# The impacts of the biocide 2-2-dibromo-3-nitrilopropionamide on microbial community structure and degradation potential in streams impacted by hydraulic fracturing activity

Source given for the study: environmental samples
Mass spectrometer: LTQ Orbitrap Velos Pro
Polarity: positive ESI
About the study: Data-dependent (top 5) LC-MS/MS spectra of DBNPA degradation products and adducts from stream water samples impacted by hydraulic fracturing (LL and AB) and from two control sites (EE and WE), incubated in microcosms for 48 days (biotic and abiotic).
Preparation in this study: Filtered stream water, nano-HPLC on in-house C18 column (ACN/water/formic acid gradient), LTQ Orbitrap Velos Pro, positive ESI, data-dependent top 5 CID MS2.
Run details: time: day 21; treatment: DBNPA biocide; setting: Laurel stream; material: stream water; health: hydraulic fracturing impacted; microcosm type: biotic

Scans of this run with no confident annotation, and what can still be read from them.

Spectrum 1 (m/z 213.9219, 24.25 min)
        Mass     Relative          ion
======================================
     119.951         0.11
     120.024         0.03
     140.951         0.05 C3H3Cl2O2+ (C2ClN lost)
     141.001         0.07
     158.027         0.55
     169.930         0.27
     185.071         0.03
     186.933         0.05
     192.908         0.05
     195.912         1.00 C5HCl3NO+ (H2O lost)
     197.095         0.09
     201.912         0.07
     213.923         0.59 C5H3Cl3NO2+ (precursor)
Which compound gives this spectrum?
C5H3Cl3NO2+; most likely C5H2Cl3NO2 as [M+H]+. No structure assigned. Estimated probability 0.85.
Ranked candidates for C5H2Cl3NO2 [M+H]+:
  3,4,5-trichloro-1H-pyrrole-2-carboxylic acid, O=C(O)c1[nH]c(Cl)c(Cl)c1Cl, p=28%
  1,4,5-trichloropyrrole-2-carboxylic acid, O=C(O)c1cc(Cl)c(Cl)n1Cl, p=4%
  O=C(O)c1c(Cl)[nH]c(Cl)c1Cl (in silico), p=3%
  none of these, p=65%

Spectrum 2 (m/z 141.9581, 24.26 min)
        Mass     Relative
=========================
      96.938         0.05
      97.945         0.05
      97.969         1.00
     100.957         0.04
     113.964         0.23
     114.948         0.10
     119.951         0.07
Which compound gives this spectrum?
Likely inorganic or metal-containing ion. Estimated probability 0.80.

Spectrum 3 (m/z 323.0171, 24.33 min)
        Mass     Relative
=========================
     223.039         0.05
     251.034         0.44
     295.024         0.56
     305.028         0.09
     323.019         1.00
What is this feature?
Losses from the precursor: CO to 295.024. Ranked ion formulas (unconfirmed): C9H11N2O9S+ (87% of fragment height). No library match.

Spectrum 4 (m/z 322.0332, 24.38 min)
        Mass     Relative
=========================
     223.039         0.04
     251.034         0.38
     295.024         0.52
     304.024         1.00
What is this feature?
Losses from the precursor: H2O to 304.024, HCN to 295.024. Ranked ion formulas (unconfirmed): C9H12N3O8S+ (95% of fragment height). Top candidate: [M+H]+ of C9H11N3O8S. Assuming C9H12N3O8S+: main product ions: 304.024 C9H10N3O7S+, 295.024 C8H11N2O8S+, 251.034 C7H11N2O6S+, 223.039 C6H11N2O5S+. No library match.

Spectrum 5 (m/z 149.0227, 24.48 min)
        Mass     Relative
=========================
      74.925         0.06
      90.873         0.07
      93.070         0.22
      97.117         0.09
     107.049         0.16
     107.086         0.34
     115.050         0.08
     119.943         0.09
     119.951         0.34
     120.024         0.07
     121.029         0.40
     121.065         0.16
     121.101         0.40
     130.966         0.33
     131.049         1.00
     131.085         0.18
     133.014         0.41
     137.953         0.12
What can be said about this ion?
Best ion formula, uncertain: C8H5O3+. The call may need more than this one scan. Much of the strong signal is not assigned to this ion.

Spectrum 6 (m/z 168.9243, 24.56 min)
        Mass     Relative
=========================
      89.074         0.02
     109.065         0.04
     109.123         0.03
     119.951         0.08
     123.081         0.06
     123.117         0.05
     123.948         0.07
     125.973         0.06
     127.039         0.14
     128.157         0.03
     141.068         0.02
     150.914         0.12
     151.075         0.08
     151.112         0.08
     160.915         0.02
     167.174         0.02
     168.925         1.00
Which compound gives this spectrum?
Losses from the precursor: H2O to 150.914. No formula scored well. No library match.

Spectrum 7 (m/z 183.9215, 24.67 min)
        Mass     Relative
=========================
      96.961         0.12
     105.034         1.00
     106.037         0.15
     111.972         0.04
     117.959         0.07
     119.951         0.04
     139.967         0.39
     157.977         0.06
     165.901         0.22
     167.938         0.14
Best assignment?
Likely inorganic or metal-containing ion. Estimated probability 0.80.

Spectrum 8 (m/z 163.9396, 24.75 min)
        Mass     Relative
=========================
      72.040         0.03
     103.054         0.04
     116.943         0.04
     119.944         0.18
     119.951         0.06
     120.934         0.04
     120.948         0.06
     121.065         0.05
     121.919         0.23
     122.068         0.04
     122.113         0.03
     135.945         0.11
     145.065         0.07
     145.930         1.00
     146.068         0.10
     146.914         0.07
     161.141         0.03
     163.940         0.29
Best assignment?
Likely inorganic or metal-containing ion. Estimated probability 0.80.

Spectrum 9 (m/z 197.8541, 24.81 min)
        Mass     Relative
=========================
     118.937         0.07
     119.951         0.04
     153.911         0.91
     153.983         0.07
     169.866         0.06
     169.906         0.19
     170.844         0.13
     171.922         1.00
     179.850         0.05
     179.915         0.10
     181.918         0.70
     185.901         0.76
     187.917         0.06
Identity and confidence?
Best ion formula, uncertain: C2H2Br2N+. Much of the strong signal is not assigned to this ion.

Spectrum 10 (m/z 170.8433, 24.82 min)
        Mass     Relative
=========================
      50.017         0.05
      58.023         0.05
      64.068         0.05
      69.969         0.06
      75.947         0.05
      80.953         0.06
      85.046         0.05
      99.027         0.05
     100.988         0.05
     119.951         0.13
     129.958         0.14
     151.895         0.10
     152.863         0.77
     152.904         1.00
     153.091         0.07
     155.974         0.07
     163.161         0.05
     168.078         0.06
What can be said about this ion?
Likely inorganic or metal-containing ion. Estimated probability 0.80.

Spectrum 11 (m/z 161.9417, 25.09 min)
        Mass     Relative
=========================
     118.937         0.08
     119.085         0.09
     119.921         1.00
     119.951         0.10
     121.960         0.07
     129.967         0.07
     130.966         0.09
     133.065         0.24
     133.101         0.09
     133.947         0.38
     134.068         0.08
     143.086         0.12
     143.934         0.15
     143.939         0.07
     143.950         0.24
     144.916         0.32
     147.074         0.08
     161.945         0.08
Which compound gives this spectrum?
Losses from the precursor: NH3 to 144.916, CO to 133.947. No formula scored well. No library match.

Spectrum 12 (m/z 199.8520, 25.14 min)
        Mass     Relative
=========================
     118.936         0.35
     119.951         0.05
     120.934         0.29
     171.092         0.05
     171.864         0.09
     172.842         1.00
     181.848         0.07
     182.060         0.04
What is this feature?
Losses from the precursor: HCN to 172.842. No formula scored well. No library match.

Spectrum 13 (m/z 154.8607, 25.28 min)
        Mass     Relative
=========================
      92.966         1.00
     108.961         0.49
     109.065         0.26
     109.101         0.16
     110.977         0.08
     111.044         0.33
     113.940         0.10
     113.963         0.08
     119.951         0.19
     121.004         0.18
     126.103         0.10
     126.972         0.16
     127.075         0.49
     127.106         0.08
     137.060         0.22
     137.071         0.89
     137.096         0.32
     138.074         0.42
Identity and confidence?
No formula scored well. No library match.

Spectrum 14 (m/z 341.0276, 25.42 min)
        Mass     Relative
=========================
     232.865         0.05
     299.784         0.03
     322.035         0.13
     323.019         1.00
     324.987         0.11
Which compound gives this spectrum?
Losses from the precursor: H2O to 323.019. Ranked ion formulas (unconfirmed): C17H14BrN2O+ (37% of fragment height). Top candidate: [M+H]+ of C17H13BrN2O. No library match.

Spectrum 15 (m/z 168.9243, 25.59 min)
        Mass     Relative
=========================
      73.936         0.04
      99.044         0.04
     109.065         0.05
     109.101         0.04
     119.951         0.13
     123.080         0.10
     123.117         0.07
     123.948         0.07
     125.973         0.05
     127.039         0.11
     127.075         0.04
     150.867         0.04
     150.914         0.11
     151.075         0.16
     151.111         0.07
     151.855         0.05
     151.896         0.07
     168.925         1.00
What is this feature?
Losses from the precursor: H2O to 150.914. No formula scored well. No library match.

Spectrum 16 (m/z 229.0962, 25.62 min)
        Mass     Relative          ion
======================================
     108.044         1.00    C6H6NO+
     209.165         0.04
     210.168         0.46
     211.171         0.14
Best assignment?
Best ion formula, uncertain: C13H13N2O2+. Estimated probability 0.65.

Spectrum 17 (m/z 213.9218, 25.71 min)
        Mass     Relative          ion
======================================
     119.951         0.09
     120.024         0.05
     141.001         0.09
     158.027         0.54
     169.930         0.09
     170.914         0.04
     192.907         0.09
     195.912         1.00 C5HCl3NO+ (H2O lost)
     197.095         0.09
     201.912         0.07
     213.923         0.68 C5H3Cl3NO2+ (precursor)
What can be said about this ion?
C5H3Cl3NO2+; most likely C5H2Cl3NO2 as [M+H]+. No structure assigned. Estimated probability 0.85.
Ranked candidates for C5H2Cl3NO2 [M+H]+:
  3,4,5-trichloro-1H-pyrrole-2-carboxylic acid, O=C(O)c1[nH]c(Cl)c(Cl)c1Cl, p=29%
  1,4,5-trichloropyrrole-2-carboxylic acid, O=C(O)c1cc(Cl)c(Cl)n1Cl, p=4%
  O=C(O)c1c(Cl)[nH]c(Cl)c1Cl (in silico), p=3%
  none of these, p=64%

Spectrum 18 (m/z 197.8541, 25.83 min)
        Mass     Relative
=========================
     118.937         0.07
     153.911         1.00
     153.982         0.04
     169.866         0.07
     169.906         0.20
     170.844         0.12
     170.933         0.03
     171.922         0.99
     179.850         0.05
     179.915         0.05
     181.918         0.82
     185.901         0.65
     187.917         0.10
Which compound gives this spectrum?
Best ion formula, uncertain: C2H2Br2N+. Much of the strong signal is not assigned to this ion.

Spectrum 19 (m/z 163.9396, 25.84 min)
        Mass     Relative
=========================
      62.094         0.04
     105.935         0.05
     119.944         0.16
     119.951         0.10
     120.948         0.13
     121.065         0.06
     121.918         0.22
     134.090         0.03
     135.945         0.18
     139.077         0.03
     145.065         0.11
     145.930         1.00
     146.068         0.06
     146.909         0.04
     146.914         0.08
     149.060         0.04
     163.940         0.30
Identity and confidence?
Likely inorganic or metal-containing ion. Estimated probability 0.80.

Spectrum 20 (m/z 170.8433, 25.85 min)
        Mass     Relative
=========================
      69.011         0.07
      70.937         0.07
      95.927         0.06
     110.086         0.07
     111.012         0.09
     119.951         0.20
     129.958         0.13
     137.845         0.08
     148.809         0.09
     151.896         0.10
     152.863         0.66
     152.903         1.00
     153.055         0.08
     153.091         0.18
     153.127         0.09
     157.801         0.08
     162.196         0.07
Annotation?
Likely inorganic or metal-containing ion. Estimated probability 0.80.

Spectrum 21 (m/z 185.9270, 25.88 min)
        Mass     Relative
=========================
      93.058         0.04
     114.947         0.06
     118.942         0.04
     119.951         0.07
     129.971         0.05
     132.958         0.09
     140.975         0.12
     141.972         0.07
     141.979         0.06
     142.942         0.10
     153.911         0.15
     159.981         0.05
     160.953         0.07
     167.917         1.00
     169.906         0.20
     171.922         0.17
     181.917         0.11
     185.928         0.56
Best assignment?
Likely inorganic or metal-containing ion. Estimated probability 0.80.

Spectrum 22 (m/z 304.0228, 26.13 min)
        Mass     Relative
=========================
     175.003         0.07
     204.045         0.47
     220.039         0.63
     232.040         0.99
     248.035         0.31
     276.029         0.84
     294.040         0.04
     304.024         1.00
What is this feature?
Likely metal adduct ion. Estimated probability 0.57.

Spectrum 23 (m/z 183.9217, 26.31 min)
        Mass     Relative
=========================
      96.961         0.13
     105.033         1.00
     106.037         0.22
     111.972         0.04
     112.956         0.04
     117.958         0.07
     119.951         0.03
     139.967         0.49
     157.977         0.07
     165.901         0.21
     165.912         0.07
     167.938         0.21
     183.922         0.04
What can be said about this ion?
Likely inorganic or metal-containing ion. Estimated probability 0.80.

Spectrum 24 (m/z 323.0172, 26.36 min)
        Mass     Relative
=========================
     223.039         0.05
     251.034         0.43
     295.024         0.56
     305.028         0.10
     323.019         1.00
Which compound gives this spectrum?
Losses from the precursor: CO to 295.024. Ranked ion formulas (unconfirmed): C9H11N2O9S+ (87% of fragment height); C11H8N4O6P+ (87% of fragment height). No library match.

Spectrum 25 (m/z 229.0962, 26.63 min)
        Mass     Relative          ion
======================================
     108.044         1.00    C6H6NO+
     209.165         0.04
     210.168         0.46
     211.172         0.14
Annotation?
Best ion formula, uncertain: C13H13N2O2+. Estimated probability 0.65.
